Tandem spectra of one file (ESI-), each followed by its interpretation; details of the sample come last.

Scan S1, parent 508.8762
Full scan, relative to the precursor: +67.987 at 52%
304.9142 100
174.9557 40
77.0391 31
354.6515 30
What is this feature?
Reads as inorganic or metal-containing ion. (p = 0.65). Eluted at 5.7 min. Collision energy 25.

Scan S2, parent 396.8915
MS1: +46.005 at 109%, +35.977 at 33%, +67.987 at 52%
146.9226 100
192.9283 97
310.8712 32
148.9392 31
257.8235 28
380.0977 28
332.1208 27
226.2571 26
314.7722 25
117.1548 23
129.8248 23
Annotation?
Reads as inorganic or metal-containing ion. (p = 0.65). Eluted at 5.2 min. Collision energy 25.

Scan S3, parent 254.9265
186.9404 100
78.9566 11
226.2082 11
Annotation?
Reads as inorganic or metal-containing ion. A better scan would help confirm this. (p = 0.78) The spectrum may be mixed. Eluted at 5.5 min. Collision energy 25.

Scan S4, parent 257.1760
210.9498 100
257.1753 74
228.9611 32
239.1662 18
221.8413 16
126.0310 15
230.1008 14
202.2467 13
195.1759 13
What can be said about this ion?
Ion formula probably C14H25O4-. Some main peaks are unassigned, so the spectrum may be mixed. The spectrum may be mixed. Eluted at 5.4 min. Collision energy 25.

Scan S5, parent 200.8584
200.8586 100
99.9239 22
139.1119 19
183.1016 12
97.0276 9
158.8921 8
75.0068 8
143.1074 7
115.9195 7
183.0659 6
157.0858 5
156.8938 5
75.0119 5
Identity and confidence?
Reads as inorganic or metal-containing ion. A better scan would help confirm this. (p = 0.78) The spectrum may be mixed. Eluted at 3.8 min. Collision energy 25.

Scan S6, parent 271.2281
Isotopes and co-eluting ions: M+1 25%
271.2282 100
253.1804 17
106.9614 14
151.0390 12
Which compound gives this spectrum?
Ion formula probably C16H31O3-. Eluted at 3.6 min. Collision energy 25.

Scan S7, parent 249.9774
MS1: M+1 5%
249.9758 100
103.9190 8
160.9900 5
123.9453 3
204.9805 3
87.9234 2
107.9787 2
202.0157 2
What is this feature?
Reads as inorganic or metal-containing ion. (p = 0.80). Eluted at 5.3 min. Collision energy 25.

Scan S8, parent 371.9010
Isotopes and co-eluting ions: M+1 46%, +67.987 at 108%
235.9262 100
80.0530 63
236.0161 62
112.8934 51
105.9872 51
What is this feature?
Reads as inorganic or metal-containing ion. (p = 0.65). Eluted at 5.6 min. Collision energy 25.

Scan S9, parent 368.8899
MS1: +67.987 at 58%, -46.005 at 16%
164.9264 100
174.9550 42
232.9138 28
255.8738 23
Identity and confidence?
Reads as inorganic or metal-containing ion. (p = 0.80). Eluted at 3.8 min. Collision energy 25.

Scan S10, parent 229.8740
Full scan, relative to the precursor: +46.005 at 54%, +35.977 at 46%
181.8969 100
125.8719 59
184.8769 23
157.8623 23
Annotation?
Reads as inorganic or metal-containing ion. (p = 0.80). Eluted at 4.8 min. Collision energy 25.

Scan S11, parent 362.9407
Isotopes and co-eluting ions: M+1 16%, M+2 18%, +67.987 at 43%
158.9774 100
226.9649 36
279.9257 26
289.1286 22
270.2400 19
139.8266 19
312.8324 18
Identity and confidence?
Reads as inorganic or metal-containing ion. (p = 0.65). Eluted at 4.1 min. Collision energy 25.

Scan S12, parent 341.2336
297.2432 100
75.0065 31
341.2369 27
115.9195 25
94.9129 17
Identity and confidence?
Ion formula probably C19H33O5-. (p = 0.77) The spectrum may be mixed. Eluted at 4.3 min. Collision energy 25.
Peak assignments: 341.2369 precursor | 297.2432 C18H33O3- (loss of CO2)

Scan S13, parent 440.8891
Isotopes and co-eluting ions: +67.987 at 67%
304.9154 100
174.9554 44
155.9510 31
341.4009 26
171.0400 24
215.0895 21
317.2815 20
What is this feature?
Reads as inorganic or metal-containing ion. A better scan would help confirm this. (p = 0.78). Eluted at 4.1 min. Collision energy 25.

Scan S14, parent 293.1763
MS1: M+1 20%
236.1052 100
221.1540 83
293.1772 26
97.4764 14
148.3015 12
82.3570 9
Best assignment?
C17H25O4-; most likely C17H26O4 as [M-H]-. No structure assigned. (p = 0.96). Eluted at 5.0 min. Collision energy 25.
Peak assignments: 293.1772 precursor | 236.1052 C13H16O4-• | 221.1540 C14H21O2- (loss of C3H4O2)

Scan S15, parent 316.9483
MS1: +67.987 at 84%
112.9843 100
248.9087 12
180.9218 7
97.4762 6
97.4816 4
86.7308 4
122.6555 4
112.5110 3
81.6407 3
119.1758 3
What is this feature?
Reads as inorganic or metal-containing ion. (p = 0.80). Eluted at 4.7 min. Collision energy 25.

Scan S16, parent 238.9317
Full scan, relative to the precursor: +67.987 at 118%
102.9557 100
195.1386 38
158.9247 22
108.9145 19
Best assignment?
Reads as inorganic or metal-containing ion. (p = 0.80). Eluted at 4.2 min. Collision energy 25.

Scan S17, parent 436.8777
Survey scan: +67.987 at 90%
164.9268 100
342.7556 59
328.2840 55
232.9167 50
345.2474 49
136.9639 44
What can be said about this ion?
Reads as inorganic or metal-containing ion. (p = 0.65). Eluted at 5.1 min. Collision energy 25.

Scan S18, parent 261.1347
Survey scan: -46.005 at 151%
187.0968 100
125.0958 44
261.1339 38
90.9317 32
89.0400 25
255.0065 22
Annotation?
Ion formula probably C12H21O6-. (p = 0.88). Eluted at 6.0 min. Collision energy 25.
Peak assignments: 261.1339 precursor | 187.0968 C9H15O4- (loss of C3H6O2) | 89.0400 C7H5-

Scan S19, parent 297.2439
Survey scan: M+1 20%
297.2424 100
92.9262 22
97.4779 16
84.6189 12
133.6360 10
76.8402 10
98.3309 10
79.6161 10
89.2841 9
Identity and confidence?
The ion is C18H33O3-. A better scan would help confirm this. Eluted at 5.5 min. Collision energy 25.

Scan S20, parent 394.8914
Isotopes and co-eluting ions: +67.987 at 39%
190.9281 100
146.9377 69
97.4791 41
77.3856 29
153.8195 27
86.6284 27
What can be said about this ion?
Reads as inorganic or metal-containing ion. A better scan would help confirm this. (p = 0.78). Eluted at 4.9 min. Collision energy 25.

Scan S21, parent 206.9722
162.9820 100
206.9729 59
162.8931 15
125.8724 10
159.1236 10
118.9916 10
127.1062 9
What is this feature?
Reads as inorganic or metal-containing ion. (p = 0.80). Eluted at 4.7 min. Collision energy 25.

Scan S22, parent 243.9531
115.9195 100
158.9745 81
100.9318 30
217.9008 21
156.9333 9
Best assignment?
Reads as inorganic or metal-containing ion. (p = 0.80). Eluted at 4.6 min. Collision energy 25.

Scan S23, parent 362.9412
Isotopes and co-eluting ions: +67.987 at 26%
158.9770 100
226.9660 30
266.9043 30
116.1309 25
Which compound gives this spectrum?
Reads as inorganic or metal-containing ion. (p = 0.65). Eluted at 5.1 min. Collision energy 25.

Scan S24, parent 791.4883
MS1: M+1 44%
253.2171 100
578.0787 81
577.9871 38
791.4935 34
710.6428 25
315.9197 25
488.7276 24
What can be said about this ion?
Ion formula probably C44H72O10P-. A better scan would help confirm this. Some main peaks are unassigned, so the spectrum may be mixed. Eluted at 5.5 min. Collision energy 25.

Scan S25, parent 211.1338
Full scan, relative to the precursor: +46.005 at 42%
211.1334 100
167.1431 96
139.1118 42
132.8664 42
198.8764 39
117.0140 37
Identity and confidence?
Ion formula probably C12H19O3-. Eluted at 4.9 min. Collision energy 25.

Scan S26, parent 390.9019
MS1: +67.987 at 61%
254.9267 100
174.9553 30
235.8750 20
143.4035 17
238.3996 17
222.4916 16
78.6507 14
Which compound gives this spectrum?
Likely salt cluster ion: C2H7N2O13Na2K2-. A better scan would help confirm this. (p = 0.95). Eluted at 4.0 min. Collision energy 25.

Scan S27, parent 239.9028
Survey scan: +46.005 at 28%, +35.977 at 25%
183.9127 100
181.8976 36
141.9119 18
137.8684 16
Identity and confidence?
Reads as inorganic or metal-containing ion. (p = 0.80). Eluted at 5.2 min. Collision energy 25.

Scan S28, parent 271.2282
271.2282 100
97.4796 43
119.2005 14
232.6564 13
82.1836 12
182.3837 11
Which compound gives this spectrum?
Ion formula probably C16H31O3-. A better scan would help confirm this. Eluted at 5.8 min. Collision energy 25.

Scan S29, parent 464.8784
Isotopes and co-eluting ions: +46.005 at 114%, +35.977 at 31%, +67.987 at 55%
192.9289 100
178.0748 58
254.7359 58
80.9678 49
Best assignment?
Reads as inorganic or metal-containing ion. (p = 0.65). Eluted at 5.0 min. Collision energy 25.

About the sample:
Sample origin: Homo sapiens
MS platform: Thermo Q Exactive Orbitrap
This injection: a blank or control run
Method: negative ion mode
Material: renal cancer cells
Medium: DMEM with 10% fetal bovine serum
Genotype: control shRNA (shNC)
Extract: methanol-chloroform lipid extraction
Strain: RCC4
Project: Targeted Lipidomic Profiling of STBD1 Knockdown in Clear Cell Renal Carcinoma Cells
